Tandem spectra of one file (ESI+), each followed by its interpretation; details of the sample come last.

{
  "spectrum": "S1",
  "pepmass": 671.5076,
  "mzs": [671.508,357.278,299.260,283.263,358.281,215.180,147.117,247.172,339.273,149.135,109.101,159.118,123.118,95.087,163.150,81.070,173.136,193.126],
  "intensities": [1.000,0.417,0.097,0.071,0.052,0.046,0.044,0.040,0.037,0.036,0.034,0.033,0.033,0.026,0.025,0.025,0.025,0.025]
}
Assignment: Fragments with one fitting formula: 159.118 C12H15+, 147.117 C11H15+, 123.118 C9H15+, 81.070 C6H9+. No formula scored well. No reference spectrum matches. tR 7.7 min.

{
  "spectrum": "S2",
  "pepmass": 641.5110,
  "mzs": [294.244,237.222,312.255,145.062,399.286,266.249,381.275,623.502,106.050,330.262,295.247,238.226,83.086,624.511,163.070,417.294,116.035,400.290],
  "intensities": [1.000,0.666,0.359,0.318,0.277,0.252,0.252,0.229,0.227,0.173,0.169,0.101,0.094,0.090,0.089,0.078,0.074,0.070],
  "label": ["C18H32NO2+","C16H29O+","C18H34NO3+","C5H9N2O3+","C21H39N2O5+","C17H32NO+","C21H37N2O4+","C36H67N2O6+ loss of H2O","C3H8NO3+","","","","C6H11+","","","","C4H6NO3+",""]
}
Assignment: C36H69N2O7+; most likely C36H68N2O7 as [M+H]+. No structure assigned. Class: Carboxylic acids and derivatives. Estimated probability 0.99. tR 7.7 min.
Chance of each structure for C36H68N2O7 [M+H]+: Topostin D (D640), CCCCCCCCCCCCCC(CC(=O)NCC(=O)NC(CO)C(=O)O)OC(=O)CCCCCCCCCCCC(C)C (14%) | CC(C)CCCCCCCCCCCC(=O)OC(CCCCCCCCCCC(C)C)CC(=O)NCC(=O)NC(CO)C(=O)O (14%) | NAGlySer 15:0/16:0, CCCCCCCCCCCCCCC(=O)OC(CCCCCCCC)CCCCCCC(=O)NCC(=O)NC(CO)C(=O)O (4%) | other (68%)

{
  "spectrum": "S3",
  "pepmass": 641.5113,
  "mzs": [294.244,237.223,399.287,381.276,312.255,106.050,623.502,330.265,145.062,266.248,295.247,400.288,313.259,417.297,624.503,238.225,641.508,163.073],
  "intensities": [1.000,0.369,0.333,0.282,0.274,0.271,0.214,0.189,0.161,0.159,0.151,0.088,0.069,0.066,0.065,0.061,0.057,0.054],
  "label": ["C18H32NO2+","C16H29O+","C21H39N2O5+","C21H37N2O4+","C18H34NO3+","C3H8NO3+","C36H67N2O6+ loss of H2O","C18H36NO4+","C5H9N2O3+","C17H32NO+","","","","C21H41N2O6+","","","precursor","C5H11N2O4+"]
}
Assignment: C36H69N2O7+; most likely C36H68N2O7 as [M+H]+. No structure assigned. Class: Carboxylic acids and derivatives. Estimated probability 1.00. tR 7.7 min.
Chance of each structure for C36H68N2O7 [M+H]+: Topostin D (D640), CCCCCCCCCCCCCC(CC(=O)NCC(=O)NC(CO)C(=O)O)OC(=O)CCCCCCCCCCCC(C)C (14%) | CC(C)CCCCCCCCCCCC(=O)OC(CCCCCCCCCCC(C)C)CC(=O)NCC(=O)NC(CO)C(=O)O (14%) | NAGlySer 15:0/16:0, CCCCCCCCCCCCCCC(=O)OC(CCCCCCCC)CCCCCCC(=O)NCC(=O)NC(CO)C(=O)O (4%) | other (68%)

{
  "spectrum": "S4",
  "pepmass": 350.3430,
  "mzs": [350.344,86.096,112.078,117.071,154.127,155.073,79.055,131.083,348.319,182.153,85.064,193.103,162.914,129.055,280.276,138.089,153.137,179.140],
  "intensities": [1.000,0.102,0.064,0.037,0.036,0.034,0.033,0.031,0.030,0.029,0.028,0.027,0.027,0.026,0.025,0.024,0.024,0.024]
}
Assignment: Ion formula probably C23H44NO+. tR 7.8 min.

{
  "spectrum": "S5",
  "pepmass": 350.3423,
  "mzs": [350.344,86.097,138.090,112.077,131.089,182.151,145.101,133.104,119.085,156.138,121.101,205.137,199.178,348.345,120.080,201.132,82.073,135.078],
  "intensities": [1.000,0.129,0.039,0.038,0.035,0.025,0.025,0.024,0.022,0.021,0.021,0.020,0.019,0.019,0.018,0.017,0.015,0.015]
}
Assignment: Ion formula probably C23H44NO+. tR 7.8 min.

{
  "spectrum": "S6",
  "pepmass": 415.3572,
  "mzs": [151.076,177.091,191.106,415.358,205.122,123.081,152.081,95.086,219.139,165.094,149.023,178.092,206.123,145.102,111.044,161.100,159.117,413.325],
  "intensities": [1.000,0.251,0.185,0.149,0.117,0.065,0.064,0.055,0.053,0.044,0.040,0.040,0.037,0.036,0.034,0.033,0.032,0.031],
  "label": ["C9H11O2+","C11H13O2+","C12H15O2+","precursor","C13H17O2+","C8H11O+","","C7H11+","C14H19O2+ loss of C14H28","","","","","","","","",""]
}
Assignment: Ion formula probably C28H47O2+. Class: Prenol lipids. Estimated probability 0.87. tR 7.8 min.
Chance of each structure for C28H46O2 [M+H]+: CC(C)=CCCC(C)CCCC(C)CCCC1(C)CCc2cc(O)c(C)c(C)c2O1 (28%) | CC(C)=CCCC(C)CCCC(C)CCCC1(C)CCc2c(C)c(O)cc(C)c2O1 (13%) | other (59%)

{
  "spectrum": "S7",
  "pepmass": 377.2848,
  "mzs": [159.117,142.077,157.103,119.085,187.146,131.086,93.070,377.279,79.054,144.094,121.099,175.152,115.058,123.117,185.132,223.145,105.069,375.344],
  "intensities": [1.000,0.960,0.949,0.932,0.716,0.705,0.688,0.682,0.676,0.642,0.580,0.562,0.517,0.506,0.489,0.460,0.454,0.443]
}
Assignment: Ion formula probably C27H37O+. tR 7.8 min.

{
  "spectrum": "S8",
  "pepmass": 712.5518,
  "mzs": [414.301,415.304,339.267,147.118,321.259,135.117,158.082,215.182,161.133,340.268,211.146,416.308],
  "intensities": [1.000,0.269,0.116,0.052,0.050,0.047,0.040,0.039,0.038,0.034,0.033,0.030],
  "label": ["C26H40NO3+","","C24H35O+","","C24H33+","C10H15+","C7H12NO3+","","","","",""]
}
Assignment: Tentatively CCCCCC=CCC=CCCCCCCCC(=O)OC1CCC2(C)C(CCC3C2CC(O)C2(C)C(C(C)CCC(=O)NCC(=O)O)CCC32)C1 or a related isomer (C44H73NO6, [M+H]+). Estimated probability 0.52. tR 7.9 min.
Chance of each structure for C44H73NO6 [M+H]+: CCCCCC=CCC=CCCCCCCCC(=O)OC1CCC2(C)C(CCC3C2CC(O)C2(C)C(C(C)CCC(=O)NCC(=O)O)CCC32)C1 (36%) | CCCCCC=CCC=CCCCCCCCC(=O)OC1CCC2(C)C(C1)CC(O)C1C2CCC2(C)C(C(C)CCC(=O)NCC(=O)O)CCC12 (in silico) (6%) | other (58%)

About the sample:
Species: Homo sapiens
Acquired on: maXis
Study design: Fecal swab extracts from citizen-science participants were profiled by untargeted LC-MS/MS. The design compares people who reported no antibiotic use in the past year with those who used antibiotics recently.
Sample: extract: 90% ethanol; material: feces (swab extract); method: RP C18 LC-MS/MS positive, maXis qTOF
Data set: AMG 500 antibiotics 09222016
Keywords: Fecal, American Gut, antibiotic
